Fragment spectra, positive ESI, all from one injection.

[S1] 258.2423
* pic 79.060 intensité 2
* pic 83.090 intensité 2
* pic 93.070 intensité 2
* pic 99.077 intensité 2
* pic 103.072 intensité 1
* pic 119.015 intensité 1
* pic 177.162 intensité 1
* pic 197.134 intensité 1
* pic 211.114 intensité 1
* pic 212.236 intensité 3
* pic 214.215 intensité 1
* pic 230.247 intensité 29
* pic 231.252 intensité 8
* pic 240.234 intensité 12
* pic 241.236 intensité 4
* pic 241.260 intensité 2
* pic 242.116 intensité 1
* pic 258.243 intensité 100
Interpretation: Tentative composition C15H32NO2+. This scan alone may not settle the call. (p = 0.75). Retention 262 s.
Peaks:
  93.070 C7H9+
  230.247 C14H32NO+
  258.243 C15H32NO2+ (precursor)

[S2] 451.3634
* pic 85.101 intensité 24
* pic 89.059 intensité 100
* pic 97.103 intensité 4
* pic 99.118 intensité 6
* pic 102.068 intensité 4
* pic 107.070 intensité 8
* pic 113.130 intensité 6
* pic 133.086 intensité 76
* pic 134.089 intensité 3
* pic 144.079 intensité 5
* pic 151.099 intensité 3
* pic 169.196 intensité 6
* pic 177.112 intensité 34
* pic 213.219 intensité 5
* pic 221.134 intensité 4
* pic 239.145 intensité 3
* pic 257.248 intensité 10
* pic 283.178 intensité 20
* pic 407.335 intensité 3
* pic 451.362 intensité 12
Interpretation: Tentatively Hexaethylene glycol monododecyl ether, CCCCCCCCCCCCOCCOCCOCCOCCOCCOCCO or a related isomer (C24H50O7, [M+H]+). Likely class: Organooxygen compounds. (p = 0.55). Retention 287 s.
Peaks:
  85.101 C6H13+
  107.070 C4H11O3+
  169.196 C12H25+
  257.248 C16H33O2+
  451.362 C24H51O7+ (precursor)
Ranked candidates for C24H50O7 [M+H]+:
  Hexaethylene glycol monododecyl ether, CCCCCCCCCCCCOCCOCCOCCOCCOCCOCCO 55%
  none of these 45%

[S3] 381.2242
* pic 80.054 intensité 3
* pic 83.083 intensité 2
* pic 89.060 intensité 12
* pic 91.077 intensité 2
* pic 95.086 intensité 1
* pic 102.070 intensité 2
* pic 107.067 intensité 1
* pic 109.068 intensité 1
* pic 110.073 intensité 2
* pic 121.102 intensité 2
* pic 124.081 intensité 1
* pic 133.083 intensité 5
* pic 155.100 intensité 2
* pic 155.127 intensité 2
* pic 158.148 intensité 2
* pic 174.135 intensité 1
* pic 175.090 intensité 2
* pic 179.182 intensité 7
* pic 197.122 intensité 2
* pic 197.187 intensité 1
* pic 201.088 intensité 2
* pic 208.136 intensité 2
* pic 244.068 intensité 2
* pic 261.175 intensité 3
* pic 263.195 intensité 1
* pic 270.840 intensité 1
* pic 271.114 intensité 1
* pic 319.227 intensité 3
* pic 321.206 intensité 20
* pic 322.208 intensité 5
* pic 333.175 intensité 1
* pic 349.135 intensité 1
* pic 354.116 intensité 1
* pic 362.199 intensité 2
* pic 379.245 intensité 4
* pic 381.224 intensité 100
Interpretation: Tentative composition C19H34NaO6+. This scan alone may not settle the call. Retention 272 s.

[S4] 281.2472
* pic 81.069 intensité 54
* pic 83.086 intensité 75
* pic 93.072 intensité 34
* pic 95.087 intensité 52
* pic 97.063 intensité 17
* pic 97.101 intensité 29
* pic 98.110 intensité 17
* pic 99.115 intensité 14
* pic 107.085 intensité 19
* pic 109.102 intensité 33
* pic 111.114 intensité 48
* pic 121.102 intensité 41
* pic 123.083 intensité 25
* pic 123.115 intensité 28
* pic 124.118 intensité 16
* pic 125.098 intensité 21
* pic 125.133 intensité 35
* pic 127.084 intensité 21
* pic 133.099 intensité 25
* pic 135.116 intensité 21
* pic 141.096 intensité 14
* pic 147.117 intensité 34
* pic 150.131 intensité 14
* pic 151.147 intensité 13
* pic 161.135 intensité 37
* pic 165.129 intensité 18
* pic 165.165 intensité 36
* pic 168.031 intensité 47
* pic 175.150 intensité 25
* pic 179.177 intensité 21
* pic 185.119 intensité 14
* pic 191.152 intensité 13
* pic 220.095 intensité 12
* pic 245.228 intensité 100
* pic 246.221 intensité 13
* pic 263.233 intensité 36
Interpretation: Composition C18H33O2+; not identified further. Retention 285 s.

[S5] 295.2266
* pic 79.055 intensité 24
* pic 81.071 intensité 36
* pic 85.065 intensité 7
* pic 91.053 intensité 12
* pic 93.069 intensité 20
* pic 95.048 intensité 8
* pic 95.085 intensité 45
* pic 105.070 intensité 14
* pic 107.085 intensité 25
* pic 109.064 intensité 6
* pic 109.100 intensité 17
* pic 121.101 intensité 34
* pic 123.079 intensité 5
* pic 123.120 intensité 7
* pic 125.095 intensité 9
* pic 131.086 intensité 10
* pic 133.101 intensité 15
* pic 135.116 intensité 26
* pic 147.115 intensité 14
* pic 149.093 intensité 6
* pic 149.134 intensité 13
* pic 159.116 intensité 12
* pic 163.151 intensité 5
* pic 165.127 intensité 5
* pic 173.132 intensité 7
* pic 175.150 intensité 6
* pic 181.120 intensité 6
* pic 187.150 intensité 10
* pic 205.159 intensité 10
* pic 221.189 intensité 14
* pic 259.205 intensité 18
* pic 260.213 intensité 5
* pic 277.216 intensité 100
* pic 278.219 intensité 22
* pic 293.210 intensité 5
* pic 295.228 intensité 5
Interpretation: C18H31O3+; most likely C18H30O3 as [M+H]+. No structure assigned. (p = 0.84). Retention 269 s.
Peaks:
  81.071 C6H9+
  85.065 C5H9O+
  91.053 C7H7+
  93.069 C7H9+
  95.048 C6H7O+
  95.085 C7H11+
  105.070 C8H9+
  107.085 C8H11+
  109.064 C7H9O+
  109.100 C8H13+
  121.101 C9H13+
  125.095 C8H13O+
  131.086 C10H11+
  133.101 C10H13+
  135.116 C10H15+
  159.116 C12H15+
  165.127 C11H17O+
  221.189 C15H25O+
  259.205 C18H27O+
  277.216 C18H29O2+
  295.228 C18H31O3+ (precursor)

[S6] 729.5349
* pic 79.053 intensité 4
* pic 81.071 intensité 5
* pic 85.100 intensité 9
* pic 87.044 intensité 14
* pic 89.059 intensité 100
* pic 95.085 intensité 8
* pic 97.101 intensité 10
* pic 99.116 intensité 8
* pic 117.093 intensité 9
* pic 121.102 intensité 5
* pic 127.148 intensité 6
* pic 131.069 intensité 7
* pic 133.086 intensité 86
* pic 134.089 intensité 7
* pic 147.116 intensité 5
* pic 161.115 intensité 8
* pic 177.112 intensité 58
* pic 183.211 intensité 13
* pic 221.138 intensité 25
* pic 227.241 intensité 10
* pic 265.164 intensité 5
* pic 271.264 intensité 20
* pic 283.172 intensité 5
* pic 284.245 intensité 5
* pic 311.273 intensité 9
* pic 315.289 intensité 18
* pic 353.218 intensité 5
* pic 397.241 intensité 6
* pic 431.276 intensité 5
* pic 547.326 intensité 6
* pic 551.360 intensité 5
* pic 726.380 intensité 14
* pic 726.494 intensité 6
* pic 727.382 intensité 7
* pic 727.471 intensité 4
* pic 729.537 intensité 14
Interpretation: Tentatively CCCCCCCCCCCCCOCCOCCOCCOCCOCCOCCOCCOCCOCCOCCOCCOCCO or a related isomer (C37H76O13, [M+H]+). Likely class: Organooxygen compounds. (p = 0.50). Retention 294 s.
Peaks:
  85.100 C6H13+
  87.044 C4H7O2+
  89.059 C4H9O2+
  95.085 C7H11+
  97.101 C7H13+
  99.116 C7H15+
  127.148 C9H19+
  133.086 C6H13O3+
  147.116 C11H15+
  177.112 C8H17O4+
  183.211 C13H27+
  221.138 C10H21O5+
  265.164 C12H25O6+
  311.273 C23H35+
  315.289 C19H39O3+
  397.241 C18H37O9+
  729.537 C37H77O13+ (precursor)
Ranked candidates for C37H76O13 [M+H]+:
  CCCCCCCCCCCCCOCCOCCOCCOCCOCCOCCOCCOCCOCCOCCOCCOCCO 36%
  CC(C)CCCCCCCCCCOCCOCCOCCOCCOCCOCCOCCOCCOCCOCCOCCOCCO 6%
  CCCCCCC(CCCCC)COCCOCCOCCOCCOCCOCCOCCOCCOCCOCCOCCOCCO 5%
  CCCCCCCC(CCCCC)OCCOCCOCCOCCOCCOCCOCCOCCOCCOCCOCCOCCO 4%
  none of these 49%

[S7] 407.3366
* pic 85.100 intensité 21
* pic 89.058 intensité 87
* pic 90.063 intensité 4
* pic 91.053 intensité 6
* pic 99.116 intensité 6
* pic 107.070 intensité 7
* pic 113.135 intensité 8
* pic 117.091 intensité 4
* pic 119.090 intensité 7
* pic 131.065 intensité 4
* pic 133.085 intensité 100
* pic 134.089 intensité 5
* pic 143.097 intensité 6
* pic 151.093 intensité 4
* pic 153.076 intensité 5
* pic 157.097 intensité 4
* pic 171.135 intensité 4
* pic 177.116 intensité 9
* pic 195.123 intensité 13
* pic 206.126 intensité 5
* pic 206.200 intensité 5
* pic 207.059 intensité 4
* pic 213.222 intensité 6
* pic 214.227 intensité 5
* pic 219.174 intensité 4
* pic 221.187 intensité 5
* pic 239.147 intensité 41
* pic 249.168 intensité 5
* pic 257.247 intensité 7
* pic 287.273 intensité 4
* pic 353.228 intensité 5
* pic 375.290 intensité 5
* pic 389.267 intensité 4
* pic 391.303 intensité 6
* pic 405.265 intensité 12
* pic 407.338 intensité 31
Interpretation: Tentatively Laureth-5, CCCCCCCCCCCCOCCOCCOCCOCCOCCO or a related isomer (C22H46O6, [M+H]+). This scan alone may not settle the call. (p = 0.54). Retention 292 s.
Peaks:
  85.100 C6H13+
  91.053 C7H7+
  99.116 C7H15+
  107.070 C4H11O3+
  117.091 C6H13O2+
  153.076 C5H13O5+
  195.123 C8H19O5+
  219.174 C15H23O+
  239.147 C10H23O6+
  249.168 C12H25O5+
  257.247 C16H33O2+
  287.273 C21H35+
  391.303 C21H43O6+
  407.338 C22H47O6+ (precursor)
Ranked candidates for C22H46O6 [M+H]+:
  Laureth-5, CCCCCCCCCCCCOCCOCCOCCOCCOCCO 38%
  CCCCCCCCC(C)CCOCCOCCOCCOCCOCCO 5%
  CCC(CC)CCCCCCCOCCOCCOCCOCCOCCO 4%
  CCCC(C)CCCCCCCOCCOCCOCCOCCOCCO 4%
  CCCCCCCCCC(C)COCCOCCOCCOCCOCCO 3%
  none of these 46%

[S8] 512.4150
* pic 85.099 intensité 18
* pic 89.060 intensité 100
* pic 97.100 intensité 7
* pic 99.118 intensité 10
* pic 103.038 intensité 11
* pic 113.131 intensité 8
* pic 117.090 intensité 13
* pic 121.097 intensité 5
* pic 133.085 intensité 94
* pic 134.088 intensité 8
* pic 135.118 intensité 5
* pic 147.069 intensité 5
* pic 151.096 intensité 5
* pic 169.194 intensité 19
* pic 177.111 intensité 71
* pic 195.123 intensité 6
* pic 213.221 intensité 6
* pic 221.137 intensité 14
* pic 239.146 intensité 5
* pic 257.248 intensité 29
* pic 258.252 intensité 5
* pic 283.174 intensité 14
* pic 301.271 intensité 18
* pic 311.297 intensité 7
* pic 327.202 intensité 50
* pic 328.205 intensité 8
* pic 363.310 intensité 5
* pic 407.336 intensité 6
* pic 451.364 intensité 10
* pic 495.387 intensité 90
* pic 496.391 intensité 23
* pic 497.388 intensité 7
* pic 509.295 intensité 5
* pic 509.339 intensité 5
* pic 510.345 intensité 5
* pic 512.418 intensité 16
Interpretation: Tentatively Dodecylheptaglycol, CCCCCCCCCCCCOCCOCCOCCOCCOCCOCCOCCO or a related isomer (C26H54O8, [M+NH4]+). (p = 0.67). Retention 285 s.
Peaks:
  89.060 C4H9O2+
  97.100 C7H13+
  103.038 C4H7O3+
  117.090 C6H13O2+
  133.085 C6H13O3+
  151.096 C6H15O4+
  169.194 C12H25+
  177.111 C8H17O4+
  195.123 C8H19O5+
  213.221 C14H29O+
  221.137 C10H21O5+
  257.248 C16H33O2+
  283.174 C12H27O7+
  327.202 C14H31O8+
  363.310 C20H43O5+
  407.336 C22H47O6+
  495.387 C26H55O8+
  512.418 C26H58NO8+ (precursor)
Ranked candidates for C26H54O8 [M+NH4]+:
  Dodecylheptaglycol, CCCCCCCCCCCCOCCOCCOCCOCCOCCOCCOCCO 67%
  none of these 33%

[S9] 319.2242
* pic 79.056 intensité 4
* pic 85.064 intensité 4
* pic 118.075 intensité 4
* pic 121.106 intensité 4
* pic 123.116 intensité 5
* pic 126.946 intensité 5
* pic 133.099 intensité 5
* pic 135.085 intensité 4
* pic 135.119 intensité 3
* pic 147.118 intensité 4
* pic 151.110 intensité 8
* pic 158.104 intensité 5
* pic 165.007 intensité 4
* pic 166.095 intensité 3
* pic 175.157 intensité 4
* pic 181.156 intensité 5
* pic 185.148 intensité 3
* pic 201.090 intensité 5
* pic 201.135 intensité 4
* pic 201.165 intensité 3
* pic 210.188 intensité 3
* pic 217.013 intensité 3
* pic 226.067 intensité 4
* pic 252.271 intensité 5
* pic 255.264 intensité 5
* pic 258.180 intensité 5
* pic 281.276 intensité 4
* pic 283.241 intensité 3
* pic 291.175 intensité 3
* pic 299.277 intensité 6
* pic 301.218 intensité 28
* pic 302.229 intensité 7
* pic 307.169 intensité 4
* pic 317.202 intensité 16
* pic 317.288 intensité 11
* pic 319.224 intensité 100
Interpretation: Tentative composition C18H32NaO3+. This ion alone may not settle the call. Retention 267 s.

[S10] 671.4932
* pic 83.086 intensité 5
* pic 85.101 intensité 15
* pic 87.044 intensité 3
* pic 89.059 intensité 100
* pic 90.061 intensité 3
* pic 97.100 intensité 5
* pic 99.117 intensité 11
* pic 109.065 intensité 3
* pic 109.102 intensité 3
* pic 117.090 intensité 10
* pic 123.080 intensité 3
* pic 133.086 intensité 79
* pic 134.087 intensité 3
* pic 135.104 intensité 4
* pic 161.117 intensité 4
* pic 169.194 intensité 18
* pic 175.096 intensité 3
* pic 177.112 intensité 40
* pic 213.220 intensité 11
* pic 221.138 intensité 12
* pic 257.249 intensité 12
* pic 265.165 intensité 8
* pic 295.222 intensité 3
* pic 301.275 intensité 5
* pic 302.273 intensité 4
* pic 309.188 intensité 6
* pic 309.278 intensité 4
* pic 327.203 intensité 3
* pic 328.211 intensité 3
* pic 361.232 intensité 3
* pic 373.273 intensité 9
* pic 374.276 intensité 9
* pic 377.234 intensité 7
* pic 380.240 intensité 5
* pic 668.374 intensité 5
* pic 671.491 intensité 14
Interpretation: C34H71O12+; most likely C34H70O12 as [M+H]+. No structure assigned. Likely class: Organooxygen compounds. (p = 0.76). Retention 276 s.
Peaks:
  83.086 C6H11+
  85.101 C6H13+
  89.059 C4H9O2+
  97.100 C7H13+
  99.117 C7H15+
  133.086 C6H13O3+
  169.194 C12H25+
  177.112 C8H17O4+
  213.220 C14H29O+
  221.138 C10H21O5+
  265.165 C12H25O6+
  309.278 C20H37O2+
  671.491 C34H71O12+ (precursor)
Ranked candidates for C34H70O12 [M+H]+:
  CCCCCCCCCCCCOCCOCCOCCOCCOCCOCCOCCOCCOCCOCCOCCO 40%
  none of these 60%

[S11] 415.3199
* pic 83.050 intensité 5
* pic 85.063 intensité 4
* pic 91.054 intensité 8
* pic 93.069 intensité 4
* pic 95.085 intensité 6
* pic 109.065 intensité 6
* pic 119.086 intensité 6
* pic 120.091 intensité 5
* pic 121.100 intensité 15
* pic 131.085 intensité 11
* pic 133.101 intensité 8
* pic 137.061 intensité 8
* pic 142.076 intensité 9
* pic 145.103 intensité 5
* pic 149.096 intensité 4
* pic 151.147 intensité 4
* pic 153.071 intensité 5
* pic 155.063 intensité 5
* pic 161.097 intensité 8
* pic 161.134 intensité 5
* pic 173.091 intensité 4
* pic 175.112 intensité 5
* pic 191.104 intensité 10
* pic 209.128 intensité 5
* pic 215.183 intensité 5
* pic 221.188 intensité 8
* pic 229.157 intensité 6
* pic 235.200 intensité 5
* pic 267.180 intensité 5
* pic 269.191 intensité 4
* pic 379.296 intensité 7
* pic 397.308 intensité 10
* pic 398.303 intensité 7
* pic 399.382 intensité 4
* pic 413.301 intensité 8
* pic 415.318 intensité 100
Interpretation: Composition C27H43O3+; not identified further. Retention 259 s.

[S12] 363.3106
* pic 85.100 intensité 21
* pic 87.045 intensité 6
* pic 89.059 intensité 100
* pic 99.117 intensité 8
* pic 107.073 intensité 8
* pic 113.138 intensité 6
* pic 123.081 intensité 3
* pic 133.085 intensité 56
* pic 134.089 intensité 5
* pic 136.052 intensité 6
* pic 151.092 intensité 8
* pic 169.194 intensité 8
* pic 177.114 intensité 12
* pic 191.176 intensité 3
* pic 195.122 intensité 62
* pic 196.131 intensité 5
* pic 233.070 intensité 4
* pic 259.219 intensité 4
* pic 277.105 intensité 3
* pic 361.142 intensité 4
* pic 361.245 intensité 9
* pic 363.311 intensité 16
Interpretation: Tentatively 3,6,9,12-Tetraoxatetracosan-1-ol, CCCCCCCCCCCCOCCOCCOCCOCCO or a related isomer (C20H42O5, [M+H]+). This scan alone may not settle the call. (p = 0.55). Retention 296 s.
Peaks:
  99.117 C7H15+
  169.194 C12H25+
  195.122 C8H19O5+
  363.311 C20H43O5+ (precursor)
Ranked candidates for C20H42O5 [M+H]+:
  3,6,9,12-Tetraoxatetracosan-1-ol, CCCCCCCCCCCCOCCOCCOCCOCCO 27%
  2-[2-[2-[2-(3-methylundecoxy)ethoxy]ethoxy]ethoxy]ethanol, CCCCCCCCC(C)CCOCCOCCOCCOCCO 3%
  none of these 70%

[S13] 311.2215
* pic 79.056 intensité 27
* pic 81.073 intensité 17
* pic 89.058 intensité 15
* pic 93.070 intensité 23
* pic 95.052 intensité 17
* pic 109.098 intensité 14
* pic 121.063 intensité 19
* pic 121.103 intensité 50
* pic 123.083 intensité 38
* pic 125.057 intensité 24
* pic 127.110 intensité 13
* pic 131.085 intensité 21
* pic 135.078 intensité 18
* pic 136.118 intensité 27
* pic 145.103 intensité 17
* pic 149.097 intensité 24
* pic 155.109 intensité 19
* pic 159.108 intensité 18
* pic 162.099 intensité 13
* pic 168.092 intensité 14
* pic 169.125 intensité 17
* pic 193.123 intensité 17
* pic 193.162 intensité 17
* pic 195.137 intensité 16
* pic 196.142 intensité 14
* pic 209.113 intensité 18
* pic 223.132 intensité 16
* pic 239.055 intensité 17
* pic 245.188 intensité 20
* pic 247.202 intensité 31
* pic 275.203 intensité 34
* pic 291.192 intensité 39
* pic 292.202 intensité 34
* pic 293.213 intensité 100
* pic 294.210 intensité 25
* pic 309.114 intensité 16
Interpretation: Tentative composition C18H31O4+. Much of the strong signal is not assigned to this ion. Retention 261 s.

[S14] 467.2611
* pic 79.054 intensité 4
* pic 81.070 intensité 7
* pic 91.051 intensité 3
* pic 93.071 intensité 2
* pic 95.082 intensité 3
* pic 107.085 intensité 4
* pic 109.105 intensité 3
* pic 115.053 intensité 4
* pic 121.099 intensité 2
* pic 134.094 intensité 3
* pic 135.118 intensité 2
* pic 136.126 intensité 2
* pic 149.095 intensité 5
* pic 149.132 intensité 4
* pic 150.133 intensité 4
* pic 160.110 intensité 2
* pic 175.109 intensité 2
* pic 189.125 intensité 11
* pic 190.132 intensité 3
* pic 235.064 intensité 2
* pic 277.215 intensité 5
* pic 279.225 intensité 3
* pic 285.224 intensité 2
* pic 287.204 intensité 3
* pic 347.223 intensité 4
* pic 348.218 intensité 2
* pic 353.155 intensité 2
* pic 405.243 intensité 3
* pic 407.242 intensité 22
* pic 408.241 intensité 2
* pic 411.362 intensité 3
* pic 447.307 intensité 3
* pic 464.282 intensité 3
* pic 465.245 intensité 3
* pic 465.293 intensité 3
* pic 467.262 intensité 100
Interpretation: Tentative composition C23H40NaO8+. (p = 0.80). Retention 260 s.
Peaks:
  79.054 C6H7+
  81.070 C6H9+
  107.085 C8H11+
  115.053 C9H7+
  149.095 C10H13O+
  149.132 C11H17+
  175.109 C10H16NaO+
  189.125 C11H18NaO+
  277.215 C18H29O2+
  353.155 C16H26NaO7+
  407.242 C23H35O6+
  467.262 C23H40NaO8+ (precursor)

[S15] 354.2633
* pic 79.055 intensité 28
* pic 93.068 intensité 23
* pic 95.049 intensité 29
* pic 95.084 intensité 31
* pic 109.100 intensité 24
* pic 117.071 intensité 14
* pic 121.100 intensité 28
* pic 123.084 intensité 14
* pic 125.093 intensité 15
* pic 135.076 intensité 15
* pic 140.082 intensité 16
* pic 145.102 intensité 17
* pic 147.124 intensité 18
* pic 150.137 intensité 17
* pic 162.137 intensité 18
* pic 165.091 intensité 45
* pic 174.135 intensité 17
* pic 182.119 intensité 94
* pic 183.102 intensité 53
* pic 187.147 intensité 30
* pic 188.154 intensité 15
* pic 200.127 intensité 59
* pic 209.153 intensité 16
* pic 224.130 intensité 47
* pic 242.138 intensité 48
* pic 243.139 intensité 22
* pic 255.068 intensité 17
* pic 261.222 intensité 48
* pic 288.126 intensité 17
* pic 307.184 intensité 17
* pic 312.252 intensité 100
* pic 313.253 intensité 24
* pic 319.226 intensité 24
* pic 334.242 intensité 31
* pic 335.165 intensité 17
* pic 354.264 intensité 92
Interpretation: Composition C20H36NO4+; not identified further. Retention 258 s.

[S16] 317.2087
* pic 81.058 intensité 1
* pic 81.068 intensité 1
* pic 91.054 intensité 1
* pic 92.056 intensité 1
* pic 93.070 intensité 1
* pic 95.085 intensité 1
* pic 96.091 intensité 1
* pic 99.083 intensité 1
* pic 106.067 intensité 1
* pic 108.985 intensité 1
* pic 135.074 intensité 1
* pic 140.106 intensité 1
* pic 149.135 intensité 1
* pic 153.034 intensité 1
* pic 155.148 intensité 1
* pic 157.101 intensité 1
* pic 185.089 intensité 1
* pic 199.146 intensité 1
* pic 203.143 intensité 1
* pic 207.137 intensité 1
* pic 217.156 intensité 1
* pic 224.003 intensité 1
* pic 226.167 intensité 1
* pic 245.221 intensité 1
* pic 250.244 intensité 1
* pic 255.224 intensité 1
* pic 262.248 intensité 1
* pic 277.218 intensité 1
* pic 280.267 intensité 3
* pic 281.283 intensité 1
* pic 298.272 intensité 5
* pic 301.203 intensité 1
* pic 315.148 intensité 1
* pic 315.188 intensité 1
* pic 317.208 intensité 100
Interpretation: Composition C18H30NaO3+; not identified further. This ion alone may not settle the call. Retention 269 s.

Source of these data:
Organism: Homo sapiens
MS platform: maXis
Material: feces (swab extract)
Method: RP C18 LC-MS/MS positive, maXis qTOF
Extract: 90% ethanol
Project: AMG 500 antibiotics 09222016
Tags: Fecal, American Gut, antibiotic
